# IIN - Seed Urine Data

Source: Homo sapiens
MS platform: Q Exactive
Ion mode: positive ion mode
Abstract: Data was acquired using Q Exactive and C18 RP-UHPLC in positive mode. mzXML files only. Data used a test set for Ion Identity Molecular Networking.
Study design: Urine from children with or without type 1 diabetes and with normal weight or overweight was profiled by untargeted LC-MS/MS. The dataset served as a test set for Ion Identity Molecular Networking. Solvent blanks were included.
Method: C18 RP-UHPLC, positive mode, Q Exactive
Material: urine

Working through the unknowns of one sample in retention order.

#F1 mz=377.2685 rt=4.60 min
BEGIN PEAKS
81.0699 Th / 0.165 = C6H9+
120.0806 Th / 0.095
121.1009 Th / 0.112 = C9H13+
159.1170 Th / 0.157 = C12H15+
161.1320 Th / 0.141 = C12H17+
231.1389 Th / 0.097 = C15H19O2+
281.2244 Th / 0.101
323.2385 Th / 0.138
341.2477 Th / 1.000 = C23H33O2+ loss of 2 H2O
377.2708 Th / 0.126 = precursor
END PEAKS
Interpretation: [M+H-H2O]+ of C23H38O5; best candidate, uncertain: Norcholic acid, CC(CC(=O)O)C1CCC2C3C(O)CC4CC(O)CCC4(C)C3CC(O)C12C. Likely class: Steroids and steroid derivatives. Confidence 0.55.
Possible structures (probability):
Norcholic acid, CC(CC(=O)O)C1CCC2C3C(O)CC4CC(O)CCC4(C)C3CC(O)C12C as [M+H-H2O]+ 0.55
Noravicholic acid, CC(CC(=O)O)C1C(O)CC2C3C(O)CC4CC(O)CCC4(C)C3CCC21C as [M+H-H2O]+ 0.06
CC(CC(=O)O)C1CCC2C3C=CC4CC(O)CCC4(C)C3CC(O)C12C as [M+H]+ 0.05
Norhyocholic acid, CC(CC(=O)O)C1CCC2C3C(O)C(O)C4CC(O)CCC4(C)C3CCC12C as [M+H-H2O]+ 0.03
not listed 0.31

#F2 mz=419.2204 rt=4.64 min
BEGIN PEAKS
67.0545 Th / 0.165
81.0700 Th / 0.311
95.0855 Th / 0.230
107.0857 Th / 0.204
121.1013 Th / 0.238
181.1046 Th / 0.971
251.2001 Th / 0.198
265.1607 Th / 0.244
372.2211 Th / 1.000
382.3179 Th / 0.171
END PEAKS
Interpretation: Low-mass fragments fit 121.1013 C9H13+, 107.0857 C8H11+, 95.0855 C7H11+, 81.0700 C6H9+, 67.0545 C5H7+. Ranked ion formulas (unconfirmed): C19H35N2O6S+ (90% of fragment height). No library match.

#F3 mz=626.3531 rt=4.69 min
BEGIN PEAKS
76.0394 Th / 0.185 = C2H6NO2+
175.1482 Th / 0.203 = C13H19+
201.1640 Th / 0.180 = C15H21+
309.2571 Th / 0.523 = C23H33+
339.2672 Th / 0.223 = C24H35O+
355.2626 Th / 0.478 = C24H35O2+
373.2737 Th / 0.642 = C24H37O3+
391.2829 Th / 0.215 = C24H39O4+
414.2999 Th / 1.000 = C26H40NO3+
415.3068 Th / 0.199 = C23H43O6+
END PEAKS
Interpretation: Ion formula probably C32H52NO11+. Likely class: Steroids and steroid derivatives. Confidence 0.59.
Possible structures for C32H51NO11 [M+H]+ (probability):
Glycochenodeoxycholic acid 3-glucuronide, CC(CCC(=O)NCC(=O)O)C1CCC2C3C(O)CC4CC(OC5OC(C(=O)O)C(O)C(O)C5O)CCC4(C)C3CCC12C 0.31
CC(CCC(=O)NCC(=O)O)C1CCC2C3CCC4CC(OC5OC(C(=O)O)C(O)C(O)C5O)CCC4(C)C3CC(O)C12C (in silico) 0.04
not listed 0.65

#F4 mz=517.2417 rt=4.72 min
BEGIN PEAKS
61.0401 Th / 0.241
81.0702 Th / 0.179 = C6H9+
95.0852 Th / 0.227 = C7H11+
109.1011 Th / 0.129 = C8H13+
123.1167 Th / 0.126 = C9H15+
135.1168 Th / 0.128 = C10H15+
142.9384 Th / 1.000
199.0212 Th / 0.454 = C6H8NaO6+
341.2079 Th / 0.576 = C20H30NaO3+
359.2182 Th / 0.566 = C20H32NaO4+
END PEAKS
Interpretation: Likely formula C26H38O9 ([M+Na]+, ion C26H38NaO9+). A better scan would help confirm this. Confidence 0.83.

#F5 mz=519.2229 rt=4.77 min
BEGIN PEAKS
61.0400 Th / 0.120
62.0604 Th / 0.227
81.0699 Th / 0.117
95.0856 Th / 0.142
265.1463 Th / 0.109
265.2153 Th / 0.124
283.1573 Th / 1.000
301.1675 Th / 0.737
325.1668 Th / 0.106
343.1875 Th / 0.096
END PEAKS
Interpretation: Ion formula probably C27H35O10+. Another ion of the same compound would help confirm this. Much of the strong signal is not assigned to this ion.

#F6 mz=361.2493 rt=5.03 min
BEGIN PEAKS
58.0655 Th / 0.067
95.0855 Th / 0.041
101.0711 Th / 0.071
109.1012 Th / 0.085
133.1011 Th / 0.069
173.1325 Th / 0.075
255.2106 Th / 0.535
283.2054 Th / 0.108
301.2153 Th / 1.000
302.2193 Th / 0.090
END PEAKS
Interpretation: Low-mass fragments fit 173.1325 C13H17+, 133.1011 C10H13+, 109.1012 C8H13+, 101.0711 C4H9N2O+, 58.0655 C3H8N+. Ranked ion formulas (unconfirmed): C21H33N2O3+ (83% of fragment height). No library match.

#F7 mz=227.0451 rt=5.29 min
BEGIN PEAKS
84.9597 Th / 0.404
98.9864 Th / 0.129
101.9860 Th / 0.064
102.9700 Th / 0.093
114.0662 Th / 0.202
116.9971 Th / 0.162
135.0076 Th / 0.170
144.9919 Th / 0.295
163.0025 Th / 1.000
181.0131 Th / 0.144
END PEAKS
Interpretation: No formula scored well. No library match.

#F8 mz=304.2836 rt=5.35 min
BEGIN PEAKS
58.0655 Th / 0.040 = C3H8N+
74.0605 Th / 0.075 = C3H8NO+
88.0757 Th / 0.159 = C4H10NO+
122.0809 Th / 0.059 = C4H12NO3+
163.0427 Th / 0.052
180.1019 Th / 0.187
213.0676 Th / 0.049
256.2632 Th / 0.384 = C16H34NO+ loss of CH4O2
304.2842 Th / 1.000 = precursor
END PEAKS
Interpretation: The ion is C17H38NO3+. Likely class: Organonitrogen compounds. A better scan would help confirm this. Confidence 0.93.
Possible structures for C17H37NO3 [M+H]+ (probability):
N,N-bis(2-hydroxyethyl)tridecan-1-amine oxide, CCCCCCCCCCCCC[N+]([O-])(CCO)CCO 0.44
not listed 0.56

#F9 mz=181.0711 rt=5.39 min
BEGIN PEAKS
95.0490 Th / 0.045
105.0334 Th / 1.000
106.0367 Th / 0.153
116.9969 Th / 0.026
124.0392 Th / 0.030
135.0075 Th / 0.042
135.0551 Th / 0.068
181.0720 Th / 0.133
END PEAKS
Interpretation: Likely formula C7H8N4O2 ([M+H]+, ion C7H9N4O2+).

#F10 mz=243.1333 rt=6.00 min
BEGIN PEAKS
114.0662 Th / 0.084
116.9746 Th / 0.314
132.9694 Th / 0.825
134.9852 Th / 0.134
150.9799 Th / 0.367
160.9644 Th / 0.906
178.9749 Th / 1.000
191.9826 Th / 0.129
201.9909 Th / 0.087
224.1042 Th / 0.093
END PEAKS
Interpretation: Ion formula probably C11H19N2O4+. The call may need more than this one scan. Much of the strong signal is not assigned to this ion.

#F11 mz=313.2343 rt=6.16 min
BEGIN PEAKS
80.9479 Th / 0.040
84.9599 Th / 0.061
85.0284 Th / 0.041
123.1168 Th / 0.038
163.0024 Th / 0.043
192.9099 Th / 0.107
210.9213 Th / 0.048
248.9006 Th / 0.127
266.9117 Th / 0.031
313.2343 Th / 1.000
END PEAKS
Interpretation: Low-mass fragments fit 85.0284 C4H5O2+. No formula scored well. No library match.

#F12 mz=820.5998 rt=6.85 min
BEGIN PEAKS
57.0704 Th / 0.234 = C4H9+
71.0858 Th / 0.243 = C5H11+
73.0649 Th / 0.153 = C4H9O+
85.1013 Th / 0.141 = C6H13+
87.0441 Th / 0.182 = C4H7O2+
89.0597 Th / 1.000 = C4H9O2+
117.0914 Th / 0.046 = C6H13O2+
131.0703 Th / 0.058 = C6H11O3+
133.0859 Th / 0.434 = C6H13O3+
177.1120 Th / 0.165 = C8H17O4+
END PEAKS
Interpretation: Likely formula C40H82O15 ([M+NH4]+, ion C40H86NO15+). Confidence 0.87.
Possible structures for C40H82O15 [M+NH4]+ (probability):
CCCCCCCCCCCCOCCOCCOCCOCCOCCOCCOCCOCCOCCOCCOCCOCCOCCOCCO 0.30
not listed 0.70

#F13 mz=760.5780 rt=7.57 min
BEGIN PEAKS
57.0704 Th / 0.287 = C4H9+
71.0857 Th / 0.377 = C5H11+
73.0646 Th / 0.059 = C4H9O+
85.1012 Th / 0.196 = C6H13+
87.0441 Th / 0.069 = C4H7O2+
89.0597 Th / 1.000 = C4H9O2+
117.0911 Th / 0.091 = C6H13O2+
133.0859 Th / 0.495 = C6H13O3+
177.1122 Th / 0.087 = C8H17O4+
703.1739 Th / 0.056
END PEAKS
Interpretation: [M+NH4]+ of C38H78O13; a weak lead is CCCCCCCCCCCCCCOCCOCCOCCOCCOCCOCCOCCOCCOCCOCCOCCOCCO or something close to it. Confidence 0.52.
Possible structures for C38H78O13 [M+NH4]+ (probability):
CCCCCCCCCCCCCCOCCOCCOCCOCCOCCOCCOCCOCCOCCOCCOCCOCCO 0.52
not listed 0.48

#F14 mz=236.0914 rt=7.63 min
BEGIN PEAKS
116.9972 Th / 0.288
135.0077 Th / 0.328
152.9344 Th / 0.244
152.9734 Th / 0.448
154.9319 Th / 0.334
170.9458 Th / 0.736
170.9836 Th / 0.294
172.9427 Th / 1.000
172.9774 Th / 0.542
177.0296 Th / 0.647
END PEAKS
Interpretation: No formula scored well. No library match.

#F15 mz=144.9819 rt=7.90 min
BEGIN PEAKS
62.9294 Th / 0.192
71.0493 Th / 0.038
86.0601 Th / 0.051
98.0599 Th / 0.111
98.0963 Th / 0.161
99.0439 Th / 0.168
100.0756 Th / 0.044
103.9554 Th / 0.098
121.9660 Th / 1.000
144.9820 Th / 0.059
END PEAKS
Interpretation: Reads as inorganic or metal-containing ion. Confidence 0.80.

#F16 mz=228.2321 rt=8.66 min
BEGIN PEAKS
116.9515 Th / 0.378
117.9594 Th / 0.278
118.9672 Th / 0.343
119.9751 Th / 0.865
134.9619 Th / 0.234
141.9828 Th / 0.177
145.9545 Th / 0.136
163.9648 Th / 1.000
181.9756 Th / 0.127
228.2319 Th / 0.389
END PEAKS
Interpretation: Reads as inorganic or metal-containing ion. Confidence 0.80.

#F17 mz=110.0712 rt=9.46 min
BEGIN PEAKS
68.0498 Th / 0.015 = C4H6N+ loss of CH2N2
69.0450 Th / 0.069 = C3H5N2+ loss of C2H3N
70.0654 Th / 0.026 = C4H8N+ loss of CN2
83.0604 Th / 0.027 = C4H7N2+ loss of HCN
87.0040 Th / 0.066
88.0042 Th / 0.044
93.0447 Th / 0.032 = C5H5N2+ loss of NH3
96.0089 Th / 0.010
97.0095 Th / 0.037
110.0712 Th / 1.000 = precursor
END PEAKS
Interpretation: The ion is C5H8N3+. A better scan would help confirm this. Confidence 0.98.

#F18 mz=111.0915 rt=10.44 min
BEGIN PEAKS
55.0547 Th / 0.015 = C4H7+ loss of C2H4N2
56.0498 Th / 0.011 = C3H6N+ loss of C3H5N
69.0449 Th / 0.015 = C3H5N2+ loss of C3H6
70.0654 Th / 0.156 = C4H8N+ loss of C2H3N
83.0493 Th / 0.032
83.0606 Th / 0.016 = C4H7N2+ loss of C2H4
88.0043 Th / 0.051
93.0446 Th / 0.012
97.0096 Th / 0.069
111.0916 Th / 1.000 = precursor
END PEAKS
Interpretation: The ion is C6H11N2+. A better scan would help confirm this. Confidence 0.98.

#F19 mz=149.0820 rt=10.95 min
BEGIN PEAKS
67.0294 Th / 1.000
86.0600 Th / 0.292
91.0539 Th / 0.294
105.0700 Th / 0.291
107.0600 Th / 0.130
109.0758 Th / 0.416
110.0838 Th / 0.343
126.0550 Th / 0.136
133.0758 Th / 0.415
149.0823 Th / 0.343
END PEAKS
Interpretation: The ion is C7H9N4+.

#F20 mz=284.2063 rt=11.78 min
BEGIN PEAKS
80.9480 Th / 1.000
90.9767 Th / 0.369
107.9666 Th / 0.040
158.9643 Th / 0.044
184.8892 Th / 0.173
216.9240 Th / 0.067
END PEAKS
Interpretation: Ion formula probably C12H30NO6+. A better scan would help confirm this. Much of the strong signal is not assigned to this ion.

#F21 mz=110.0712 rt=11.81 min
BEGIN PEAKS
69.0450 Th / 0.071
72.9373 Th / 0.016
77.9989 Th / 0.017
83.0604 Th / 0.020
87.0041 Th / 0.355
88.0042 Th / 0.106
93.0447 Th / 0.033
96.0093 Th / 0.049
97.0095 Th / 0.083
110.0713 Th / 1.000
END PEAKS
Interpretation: The ion is C5H8N3+. A better scan would help confirm this.

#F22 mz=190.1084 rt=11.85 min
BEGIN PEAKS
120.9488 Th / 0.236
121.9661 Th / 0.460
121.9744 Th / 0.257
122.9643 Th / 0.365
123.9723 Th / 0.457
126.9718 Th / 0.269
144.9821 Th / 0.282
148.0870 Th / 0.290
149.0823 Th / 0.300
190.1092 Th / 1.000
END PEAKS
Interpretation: Ion formula probably C9H12N5+. The call may need more than this one scan.

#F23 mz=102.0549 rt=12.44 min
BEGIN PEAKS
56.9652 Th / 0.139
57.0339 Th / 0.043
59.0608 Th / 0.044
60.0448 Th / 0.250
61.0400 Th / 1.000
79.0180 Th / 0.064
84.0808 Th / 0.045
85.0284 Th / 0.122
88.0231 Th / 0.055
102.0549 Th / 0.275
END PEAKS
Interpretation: Likely formula C4H7NO2 ([M+H]+, ion C4H8NO2+). Much of the strong signal is not assigned to this ion.

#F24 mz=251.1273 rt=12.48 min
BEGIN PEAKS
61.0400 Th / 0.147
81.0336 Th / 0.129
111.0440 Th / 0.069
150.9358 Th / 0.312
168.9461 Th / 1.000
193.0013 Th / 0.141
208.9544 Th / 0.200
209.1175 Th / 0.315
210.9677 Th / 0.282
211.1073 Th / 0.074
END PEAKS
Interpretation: Ion formula probably C14H19O4+. The call may need more than this one scan. Much of the strong signal is not assigned to this ion.

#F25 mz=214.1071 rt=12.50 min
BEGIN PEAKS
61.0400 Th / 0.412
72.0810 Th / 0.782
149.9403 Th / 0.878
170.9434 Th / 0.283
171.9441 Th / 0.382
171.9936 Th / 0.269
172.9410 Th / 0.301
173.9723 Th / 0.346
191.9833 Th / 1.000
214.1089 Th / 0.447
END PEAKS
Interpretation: Ion formula probably C10H16NO4+. Much of the strong signal is not assigned to this ion.
